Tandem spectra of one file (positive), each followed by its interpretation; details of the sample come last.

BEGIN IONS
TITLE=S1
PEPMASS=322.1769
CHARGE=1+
223.108 23 C11H15N2O3+ loss of C5H9NO
177.102 10 C10H13N2O+
166.086 46 C9H12NO2+
162.055 43 C9H8NO2+
157.136 6
157.097 18 C7H13N2O2+
130.123 8 C7H16NO+
129.102 26 C6H13N2O+
124.076 54 C7H10NO+
120.081 41 C8H10N+
86.097 40 C5H12N+
84.081 19 C5H10N+
72.081 100 C4H10N+
70.065 19 C4H8N+
END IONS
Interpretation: Tentatively Val-Gly-Phe, CC(C)C(N)C(=O)NCC(=O)NC(Cc1ccccc1)C(=O)O or a related isomer (C16H23N3O4, [M+H]+). Estimated probability 0.50. Retention time: 127 s.
Structure candidates for C16H23N3O4 [M+H]+, most likely first: 0.33 Val-Gly-Phe, CC(C)C(N)C(=O)NCC(=O)NC(Cc1ccccc1)C(=O)O; 0.67 something else

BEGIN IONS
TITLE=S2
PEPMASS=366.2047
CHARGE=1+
207.113 27 C11H15N2O2+
201.124 23 C9H17N2O3+
184.148 13
173.129 77 C8H17N2O2+
136.076 50 C8H10NO+
129.102 67 C6H13N2O+
120.081 28 C8H10N+
116.071 14 C5H10NO2+
110.071 16 C5H8N3+
86.097 100 C5H12N+
84.081 46 C5H10N+
84.044 13 C4H6NO+
72.081 66 C4H10N+
70.065 41 C4H8N+
END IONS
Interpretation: Tentatively Ser-Ile-Phe, CCC(C)C(NC(=O)C(N)CO)C(=O)NC(Cc1ccccc1)C(=O)O or a related isomer (C18H27N3O5, [M+H]+). Class: Polypeptides. Estimated probability 0.51. Retention time: 127 s.

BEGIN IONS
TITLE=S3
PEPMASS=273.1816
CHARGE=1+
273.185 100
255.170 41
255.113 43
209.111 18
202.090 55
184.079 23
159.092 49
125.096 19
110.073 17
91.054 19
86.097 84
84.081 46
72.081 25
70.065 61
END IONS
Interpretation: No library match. No formula scored well. Losses from the precursor: H2O to 255.170. Fragments with one fitting formula: 91.054 C7H7+, 86.097 C5H12N+, 84.081 C5H10N+, 72.081 C4H10N+, 70.065 C4H8N+. Often a marker: 91.054 (benzyl or tropylium), 86.097 (leucine or isoleucine immonium), 84.081 (lysine or pipecolate immonium); isomers are possible. Retention time: 127 s.

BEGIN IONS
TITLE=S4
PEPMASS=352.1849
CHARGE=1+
281.128 14 C17H17N2O2+ loss of H9NO3
253.118 15 C12H17N2O4+ loss of C5H9NO
239.136 15
187.108 32 C8H15N2O3+
166.086 28 C9H12NO2+
159.113 100 C7H15N2O2+
152.071 17 C8H10NO2+
150.057 21
136.076 40 C8H10NO+
120.081 40 C8H10N+
86.096 52 C5H12N+
84.081 28 C5H10N+
72.081 64 C4H10N+
70.065 24 C4H8N+
END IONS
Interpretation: Tentatively Val-Ser-Phe, CC(C)C(N)C(=O)NC(CO)C(=O)NC(Cc1ccccc1)C(=O)O or a related isomer (C17H25N3O5, [M+H]+). Class: Polypeptides. Estimated probability 0.67. Retention time: 129 s.
Structure candidates for C17H25N3O5 [M+H]+, most likely first: 0.67 Val-Ser-Phe, CC(C)C(N)C(=O)NC(CO)C(=O)NC(Cc1ccccc1)C(=O)O; 0.04 Ser-Val-Phe, CC(C)C(NC(=O)C(N)CO)C(=O)NC(Cc1ccccc1)C(=O)O; 0.29 something else

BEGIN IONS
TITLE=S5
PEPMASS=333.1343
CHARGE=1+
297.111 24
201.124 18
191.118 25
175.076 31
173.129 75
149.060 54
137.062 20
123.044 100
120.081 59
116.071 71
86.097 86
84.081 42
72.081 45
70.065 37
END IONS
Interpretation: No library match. Ranked ion formulas (unconfirmed): C19H17N4O2+ (score 0.25, explains 93%). Fragments with one fitting formula: 120.081 C8H10N+, 116.071 C5H10NO2+, 86.097 C5H12N+, 84.081 C5H10N+, 72.081 C4H10N+, 70.065 C4H8N+. Often a marker: 120.081 (phenylalanine immonium), 86.097 (leucine or isoleucine immonium), 84.081 (lysine or pipecolate immonium); isomers are possible. Retention time: 130 s.

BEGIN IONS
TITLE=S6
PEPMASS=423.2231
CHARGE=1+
143.118 11 C7H15N2O+
136.076 41 C8H10NO+
130.087 11 C6H12NO2+
130.050 9 C5H8NO3+
129.102 18 C6H13N2O+
120.081 21 C8H10N+
116.071 21 C5H10NO2+
110.071 11 C5H8N3+
102.055 12 C4H8NO2+
86.096 100 C5H12N+
84.081 33 C5H10N+
84.045 15 C4H6NO+
72.081 53 C4H10N+
70.065 49 C4H8N+
END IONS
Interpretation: Tentatively Ile-Gln-Tyr, CCC(C)C(N)C(=O)NC(CCC(N)=O)C(=O)NC(Cc1ccc(O)cc1)C(=O)O or a related isomer (C20H30N4O6, [M+H]+). Estimated probability 0.51. Retention time: 130 s.
Structure candidates for C20H30N4O6 [M+H]+, most likely first: 0.22 Ile-Gln-Tyr, CCC(C)C(N)C(=O)NC(CCC(N)=O)C(=O)NC(Cc1ccc(O)cc1)C(=O)O; 0.04 Leu-Gln-Tyr, CC(C)CC(N)C(=O)NC(CCC(N)=O)C(=O)NC(Cc1ccc(O)cc1)C(=O)O; 0.74 something else

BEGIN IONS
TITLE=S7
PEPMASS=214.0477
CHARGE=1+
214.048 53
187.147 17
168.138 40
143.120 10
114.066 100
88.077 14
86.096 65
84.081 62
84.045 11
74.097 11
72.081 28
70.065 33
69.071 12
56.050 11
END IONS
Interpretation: Tentative composition C10H9NNaO3+. A better scan would help confirm this. Much of the strong signal is not assigned to this ion. Retention time: 130 s.

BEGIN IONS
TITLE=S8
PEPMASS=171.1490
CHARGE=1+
171.149 100 precursor
150.014 22
148.977 27
130.967 9
125.098 8
122.020 16
111.081 11 C7H11O+ loss of C2H8N2
89.071 88 C3H9N2O+ loss of C6H10
86.097 11 C5H12N+ loss of C4H7NO
84.081 15 C5H10N+ loss of C4H9NO
83.086 21 C6H11+ loss of C3H8N2O
72.081 28 C4H10N+ loss of C5H9NO
72.045 58 C3H6NO+ loss of C6H13N
55.055 11 C4H7+
END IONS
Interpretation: Tentatively 3-Cyclohexyl-1,1-dimethylurea, CN(C)C(=O)NC1CCCCC1 (C9H18N2O, [M+H]+). Estimated probability 0.60. Retention time: 131 s.
Structure candidates for C9H18N2O [M+H]+, most likely first: 0.60 3-Cyclohexyl-1,1-dimethylurea, CN(C)C(=O)NC1CCCCC1; 0.40 something else

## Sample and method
Sample origin: Mus musculus
Instrument: Q-Exactive
Preparation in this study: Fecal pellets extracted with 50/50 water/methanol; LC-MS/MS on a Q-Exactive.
Sample metadata: treatment: room air control; extract: 50/50 water/methanol; setting: On counter; medium: high-fat diet; genotype: LDLR knockout; cage: 12; material: feces; latitude and longitude as deposited: 32.84 N, 117.26 W; time: collection 1; dose: 4 weeks
Dataset: Mouse Fecal Metabolites
Keywords: Mouse, Fecal, Feces
MassIVE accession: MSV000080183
